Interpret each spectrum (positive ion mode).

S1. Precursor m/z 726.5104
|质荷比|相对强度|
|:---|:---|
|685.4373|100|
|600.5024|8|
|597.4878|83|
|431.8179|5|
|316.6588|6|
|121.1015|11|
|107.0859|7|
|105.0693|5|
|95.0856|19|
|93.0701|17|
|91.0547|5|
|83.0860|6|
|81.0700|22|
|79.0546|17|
Small ions: 121.1015 C9H13+, 107.0859 C8H11+, 95.0856 C7H11+, 93.0701 C7H9+, 91.0547 C7H7+, 83.0860 C6H11+, 81.0700 C6H9+, 79.0546 C6H7+. Formula: undetermined. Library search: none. Elutes at 821 s.

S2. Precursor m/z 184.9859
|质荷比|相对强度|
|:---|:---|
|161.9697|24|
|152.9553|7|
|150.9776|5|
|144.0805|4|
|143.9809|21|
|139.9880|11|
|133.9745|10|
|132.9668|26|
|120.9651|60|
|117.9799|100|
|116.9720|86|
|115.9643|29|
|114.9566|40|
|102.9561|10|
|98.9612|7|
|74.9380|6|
Reads as inorganic or metal-containing ion. (p = 0.80). Elutes at 834 s.

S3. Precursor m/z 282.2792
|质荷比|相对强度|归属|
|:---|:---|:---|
|282.2795|100|C18H36NO+ (precursor)|
|265.2529|24|C18H33O+ (loss of NH3)|
|262.0322|4||
|247.2430|25|C18H31+ (loss of H2O + NH3)|
|198.1863|4|C12H24NO+ (loss of C6H12)|
|191.1783|7||
|177.1639|5||
|174.9504|5||
|163.1484|9||
|149.1327|14|C11H17+ (loss of C7H19NO)|
|139.1122|11|C9H15O+ (loss of C9H21N)|
|135.1170|22|C10H15+ (loss of C8H21NO)|
|128.1068|6|C7H14NO+ (loss of C11H22)|
|125.0963|12|C8H13O+ (loss of C10H23N)|
|123.1175|6|C9H15+ (loss of C9H21NO)|
|121.1013|15|C9H13+ (loss of C9H23NO)|
|114.0916|13|C6H12NO+ (loss of C12H24)|
|111.1169|15|C8H15+ (loss of C10H21NO)|
|111.0806|7|C7H11O+ (loss of C11H25N)|
|109.1016|10|C8H13+ (loss of C10H23NO)|
|107.0857|13|C8H11+ (loss of C10H25NO)|
|100.0757|13|C5H10NO+ (loss of C13H26)|
|97.1014|39|C7H13+ (loss of C11H23NO)|
|97.0650|17|C6H9O+ (loss of C12H27N)|
|95.0855|28|C7H11+ (loss of C11H25NO)|
|93.0701|15|C7H9+ (loss of C11H27NO)|
|86.0605|7|C4H8NO+ (loss of C14H28)|
|85.1013|11|C6H13+ (loss of C12H23NO)|
|83.0857|50|C6H11+ (loss of C12H25NO)|
|81.0700|22|C6H9+|
|79.0546|6|C6H7+|
|71.0859|15|C5H11+|
A weak lead: FA 18:1 amide, C18H35NO, [M+H]+. (p = 0.52). Elutes at 811 s.

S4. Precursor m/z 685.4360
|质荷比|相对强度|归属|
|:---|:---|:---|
|685.4339|100|C42H63NaO4P+ (precursor)|
|573.6240|3||
|573.4880|20||
|411.2937|3||
|402.2694|8||
|401.2657|4||
|307.0292|3||
|169.0265|3||
|121.1011|4|C9H13+|
|116.1025|2||
|112.9995|3||
|105.0367|2||
|97.1010|3|C7H13+|
|95.0856|8|C7H11+|
|93.0697|3|C7H9+|
|91.0546|3|C7H7+|
|83.0860|4|C6H11+|
|81.0702|8|C6H9+|
|79.0543|2|C6H7+|
|71.0857|2|C5H11+|
Ion formula C42H63NaO4P+; adduct and structure open. This ion alone may not settle the call. (p = 0.97). Elutes at 820 s.

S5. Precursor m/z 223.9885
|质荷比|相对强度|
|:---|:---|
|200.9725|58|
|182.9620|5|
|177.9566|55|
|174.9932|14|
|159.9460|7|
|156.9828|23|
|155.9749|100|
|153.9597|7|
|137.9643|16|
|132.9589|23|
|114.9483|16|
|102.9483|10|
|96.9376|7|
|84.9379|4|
Reads as inorganic or metal-containing ion. (p = 0.80). Elutes at 810 s.

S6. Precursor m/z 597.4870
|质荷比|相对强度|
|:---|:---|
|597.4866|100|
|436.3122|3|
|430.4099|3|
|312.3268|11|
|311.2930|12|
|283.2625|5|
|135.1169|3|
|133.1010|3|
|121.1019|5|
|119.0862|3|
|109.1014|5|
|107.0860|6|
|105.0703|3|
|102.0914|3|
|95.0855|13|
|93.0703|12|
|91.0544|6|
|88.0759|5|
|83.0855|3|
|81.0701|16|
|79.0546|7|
Small ions: 135.1169 C10H15+, 133.1010 C10H13+, 109.1014 C8H13+, 107.0860 C8H11+, 105.0703 C8H9+, 102.0914 C5H12NO+, 95.0855 C7H11+, 93.0703 C7H9+, 91.0544 C7H7+, 88.0759 C4H10NO+, 83.0855 C6H11+, 81.0701 C6H9+, 79.0546 C6H7+. Formula: undetermined. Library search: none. Elutes at 813 s.

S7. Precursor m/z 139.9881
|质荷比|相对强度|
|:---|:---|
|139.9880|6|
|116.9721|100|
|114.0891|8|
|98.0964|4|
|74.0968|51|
Reads as inorganic or metal-containing ion. This scan alone may not settle the call. (p = 0.78). Elutes at 828 s.

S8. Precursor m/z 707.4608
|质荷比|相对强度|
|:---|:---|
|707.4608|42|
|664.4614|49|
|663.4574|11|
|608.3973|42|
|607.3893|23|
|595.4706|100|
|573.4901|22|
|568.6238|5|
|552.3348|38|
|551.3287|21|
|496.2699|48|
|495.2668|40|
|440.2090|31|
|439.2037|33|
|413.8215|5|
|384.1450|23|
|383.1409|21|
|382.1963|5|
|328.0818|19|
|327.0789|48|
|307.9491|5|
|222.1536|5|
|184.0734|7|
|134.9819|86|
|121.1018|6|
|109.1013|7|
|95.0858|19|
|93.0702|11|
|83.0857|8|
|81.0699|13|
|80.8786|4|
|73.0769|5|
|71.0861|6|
Best ion formula, uncertain: C38H69NaO8P+. This scan alone may not settle the call. Elutes at 833 s.

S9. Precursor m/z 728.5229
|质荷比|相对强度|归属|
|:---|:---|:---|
|599.5037|100|C39H67O4+ (loss of CH8NO4P)|
|573.4853|4||
|137.1328|4|C10H17+|
|123.1171|7|C9H15+|
|121.1014|7|C9H13+|
|119.0854|5|C9H11+|
|112.9999|6|CH6O4P+|
|109.1014|13|C8H13+|
|107.0857|6|C8H11+|
|105.0705|4|C8H9+|
|97.1014|5|C7H13+|
|95.0857|30|C7H11+|
|93.0701|12|C7H9+|
|91.0544|4|C7H7+|
|83.0858|5|C6H11+|
|81.0702|37|C6H9+|
|79.0545|8|C6H7+|
Likely CCCCCC=CCC=CCCCCCCCC(=O)OCC(COP(=O)(O)OC)OC(=O)CCCCCCCC=CCC=CCCCCC or a close isomer (C40H71O8P, [M+NH4]+). (p = 0.74). Elutes at 818 s.
Chance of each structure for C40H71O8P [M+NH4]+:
  CCCCCC=CCC=CCCCCCCCC(=O)OCC(COP(=O)(O)OC)OC(=O)CCCCCCCC=CCC=CCCCCC, p=74%
  CCC=CCC=CCC=CCCCCCCCCCC(=O)OC(COC(=O)CCCCCCCC=CCCCCCC)COP(=O)(O)OC, p=3%
  not listed, p=23%

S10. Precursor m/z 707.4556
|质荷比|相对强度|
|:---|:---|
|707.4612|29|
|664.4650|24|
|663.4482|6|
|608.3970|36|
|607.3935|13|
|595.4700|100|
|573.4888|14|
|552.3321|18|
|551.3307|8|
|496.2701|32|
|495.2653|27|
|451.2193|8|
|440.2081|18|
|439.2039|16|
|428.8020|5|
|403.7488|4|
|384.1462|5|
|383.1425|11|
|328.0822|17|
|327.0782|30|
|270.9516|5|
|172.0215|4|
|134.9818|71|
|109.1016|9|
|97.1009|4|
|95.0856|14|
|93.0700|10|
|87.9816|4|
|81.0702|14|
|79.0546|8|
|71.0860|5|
Small ions: 109.1016 C8H13+, 95.0856 C7H11+, 93.0700 C7H9+, 81.0702 C6H9+, 79.0546 C6H7+. Formula: undetermined. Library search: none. Elutes at 831 s.

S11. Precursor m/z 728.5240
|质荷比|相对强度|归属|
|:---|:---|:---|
|599.5042|100|C39H67O4+ (loss of CH8NO4P)|
|263.2378|6|C18H31O+|
|169.0264|8|C4H10O5P+|
|133.1015|7|C10H13+|
|123.1167|9|C9H15+|
|121.1014|4|C9H13+|
|119.0861|6|C9H11+|
|113.0001|8|CH6O4P+|
|109.1012|11|C8H13+|
|107.0857|8|C8H11+|
|105.0698|7|C8H9+|
|97.1010|5|C7H13+|
|95.0858|32|C7H11+|
|93.0698|10|C7H9+|
|91.0544|6|C7H7+|
|83.0860|6|C6H11+|
|81.0702|36|C6H9+|
|79.0546|12|C6H7+|
Likely CCCCCC=CCC=CCCCCCCCC(=O)OCC(COP(=O)(O)OC)OC(=O)CCCCCCCC=CCC=CCCCCC or a close isomer (C40H71O8P, [M+NH4]+). Likely class: Glycerophospholipids. (p = 0.74). Elutes at 815 s.
Chance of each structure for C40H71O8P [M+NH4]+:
  CCCCCC=CCC=CCCCCCCCC(=O)OCC(COP(=O)(O)OC)OC(=O)CCCCCCCC=CCC=CCCCCC, p=74%
  CCC=CCC=CCC=CCCCCCCCCCC(=O)OC(COC(=O)CCCCCCCC=CCCCCCC)COP(=O)(O)OC, p=3%
  not listed, p=23%

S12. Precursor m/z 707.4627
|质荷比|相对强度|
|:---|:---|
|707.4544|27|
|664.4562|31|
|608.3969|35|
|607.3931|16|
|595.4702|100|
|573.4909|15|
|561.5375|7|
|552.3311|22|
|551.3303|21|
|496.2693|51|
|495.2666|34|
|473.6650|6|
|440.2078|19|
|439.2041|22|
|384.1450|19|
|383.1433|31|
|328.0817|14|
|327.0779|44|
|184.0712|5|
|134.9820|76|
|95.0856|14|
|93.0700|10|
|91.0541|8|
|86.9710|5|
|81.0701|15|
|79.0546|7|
Ion formula C38H69NaO8P+; adduct and structure open. This scan alone may not settle the call. Elutes at 832 s.

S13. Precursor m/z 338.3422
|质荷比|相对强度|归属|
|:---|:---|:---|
|338.3421|100|C22H44NO+ (precursor)|
|321.3155|40|C22H41O+ (loss of NH3)|
|303.3051|34|C22H39+ (loss of H2O + NH3)|
|191.1791|4||
|177.1637|5|C13H21+ (loss of C9H23NO)|
|170.1541|4|C10H20NO+ (loss of C12H24)|
|163.1484|10|C12H19+ (loss of C10H25NO)|
|153.1276|6|C10H17O+ (loss of C12H27N)|
|149.1328|15|C11H17+ (loss of C11H27NO)|
|142.1230|6|C8H16NO+ (loss of C14H28)|
|139.1117|6|C9H15O+ (loss of C13H29N)|
|137.1328|5|C10H17+|
|135.1169|23|C10H15+|
|128.1071|9|C7H14NO+|
|125.1328|8|C9H17+|
|125.0964|10|C8H13O+|
|123.1169|12|C9H15+|
|121.1012|21|C9H13+|
|114.0915|18|C6H12NO+|
|111.1170|25|C8H15+|
|111.0806|14|C7H11O+|
|109.1014|23|C8H13+|
|107.0858|18|C8H11+|
|100.0759|18|C5H10NO+|
|97.1014|54|C7H13+|
|97.0650|17|C6H9O+|
|95.0857|34|C7H11+|
|93.0701|20|C7H9+|
|86.0601|9|C4H8NO+|
|85.1015|15|C6H13+|
|83.0858|61|C6H11+|
|81.0702|37|C6H9+|
|79.0544|8|C6H7+|
|72.0813|5|C4H10N+|
|72.0448|4|C3H6NO+|
|71.0859|30|C5H11+|
Ion C22H44NO+, likely [M+H]+ of C22H43NO; structure open. Likely class: Fatty Acyls. (p = 0.98). Elutes at 822 s.

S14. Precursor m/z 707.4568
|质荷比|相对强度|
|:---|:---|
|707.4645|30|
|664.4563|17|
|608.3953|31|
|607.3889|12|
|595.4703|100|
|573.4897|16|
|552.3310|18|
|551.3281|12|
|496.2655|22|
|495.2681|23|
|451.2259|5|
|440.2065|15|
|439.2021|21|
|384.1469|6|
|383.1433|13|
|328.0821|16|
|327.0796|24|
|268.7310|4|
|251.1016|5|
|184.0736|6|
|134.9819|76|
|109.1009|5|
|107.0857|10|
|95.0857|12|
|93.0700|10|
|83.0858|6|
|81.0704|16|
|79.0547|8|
Small ions: 107.0857 C8H11+, 95.0857 C7H11+, 93.0700 C7H9+, 83.0858 C6H11+, 81.0704 C6H9+, 79.0547 C6H7+. Formula: undetermined. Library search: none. Elutes at 831 s.

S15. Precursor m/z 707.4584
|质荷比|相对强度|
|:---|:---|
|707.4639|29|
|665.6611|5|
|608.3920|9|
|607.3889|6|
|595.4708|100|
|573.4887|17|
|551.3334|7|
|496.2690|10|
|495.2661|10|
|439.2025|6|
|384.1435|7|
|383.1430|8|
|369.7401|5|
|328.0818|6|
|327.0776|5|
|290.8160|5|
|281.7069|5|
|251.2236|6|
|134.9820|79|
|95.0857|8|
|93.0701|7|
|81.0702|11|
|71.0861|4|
Small ions: 95.0857 C7H11+, 93.0701 C7H9+, 81.0702 C6H9+. Formula: undetermined. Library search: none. Elutes at 827 s.

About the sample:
Instrument: Q Exactive
Study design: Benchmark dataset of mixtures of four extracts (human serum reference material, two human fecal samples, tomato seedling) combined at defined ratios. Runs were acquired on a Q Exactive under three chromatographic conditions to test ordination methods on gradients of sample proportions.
Method: C18 chromatography, positive mode, Q Exactive
Run type: blank
Title: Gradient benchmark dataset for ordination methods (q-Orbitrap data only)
Tags: non-targeted LC-MS/MS, metabolomics, Benchmarking dataset, Gradient benchmarking dataset
